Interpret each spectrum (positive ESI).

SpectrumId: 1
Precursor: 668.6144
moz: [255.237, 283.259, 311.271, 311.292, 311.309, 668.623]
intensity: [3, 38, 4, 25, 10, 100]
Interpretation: Best ion formula, uncertain: C41H82NO5+. This scan alone may not settle the call. Retention 2223 s.

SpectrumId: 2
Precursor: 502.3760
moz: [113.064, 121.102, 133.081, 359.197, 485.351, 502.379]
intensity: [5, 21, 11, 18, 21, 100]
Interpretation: Losses from the precursor: NH3 to 485.351. By mass alone: 121.102 C9H13+. No formula scored well. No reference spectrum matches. Retention 2229 s.

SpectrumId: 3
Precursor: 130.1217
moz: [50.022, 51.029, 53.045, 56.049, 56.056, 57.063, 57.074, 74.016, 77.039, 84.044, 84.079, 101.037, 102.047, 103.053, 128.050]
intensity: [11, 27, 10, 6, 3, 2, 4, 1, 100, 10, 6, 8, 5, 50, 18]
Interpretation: Best ion formula, uncertain: C7H16NO+. This spectrum alone may not be enough to confirm it. Much of the strong signal is not assigned to this ion. Retention 2230 s.

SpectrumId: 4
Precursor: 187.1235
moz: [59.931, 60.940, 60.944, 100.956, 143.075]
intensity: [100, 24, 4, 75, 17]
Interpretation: Best ion formula, uncertain: C12H15N2+. Much of the strong signal is not assigned to this ion. Retention 2236 s.

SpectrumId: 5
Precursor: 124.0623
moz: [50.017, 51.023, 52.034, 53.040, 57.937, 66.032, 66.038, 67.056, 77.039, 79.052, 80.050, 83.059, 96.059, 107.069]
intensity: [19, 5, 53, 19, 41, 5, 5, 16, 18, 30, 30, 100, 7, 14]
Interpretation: By mass alone: 80.050 C5H6N+, 77.039 C6H5+. No formula scored well. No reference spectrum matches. Retention 2237 s.

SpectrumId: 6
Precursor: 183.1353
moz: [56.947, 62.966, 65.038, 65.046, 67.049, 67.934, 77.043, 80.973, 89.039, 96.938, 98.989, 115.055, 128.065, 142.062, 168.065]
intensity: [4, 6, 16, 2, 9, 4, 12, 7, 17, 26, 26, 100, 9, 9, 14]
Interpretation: No formula scored well. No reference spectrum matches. Retention 2237 s.

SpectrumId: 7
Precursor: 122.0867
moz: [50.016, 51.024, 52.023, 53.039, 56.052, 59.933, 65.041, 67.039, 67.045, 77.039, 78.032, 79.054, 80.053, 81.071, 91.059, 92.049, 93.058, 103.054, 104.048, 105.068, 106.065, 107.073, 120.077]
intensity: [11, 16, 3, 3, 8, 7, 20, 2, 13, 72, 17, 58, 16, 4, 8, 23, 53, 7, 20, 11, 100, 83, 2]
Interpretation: No formula scored well. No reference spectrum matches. Retention 2238 s.

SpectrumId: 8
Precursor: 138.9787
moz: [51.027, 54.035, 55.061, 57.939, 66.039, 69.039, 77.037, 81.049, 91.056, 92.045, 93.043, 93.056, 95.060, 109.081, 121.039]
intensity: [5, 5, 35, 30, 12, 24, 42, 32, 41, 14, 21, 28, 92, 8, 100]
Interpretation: No formula scored well. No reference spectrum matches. Retention 2242 s.

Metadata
Source given for the study: vinegar
Instrument: Agilent 5977B,  TripleTOF5600
Sample: material: commercial vinegar
Project: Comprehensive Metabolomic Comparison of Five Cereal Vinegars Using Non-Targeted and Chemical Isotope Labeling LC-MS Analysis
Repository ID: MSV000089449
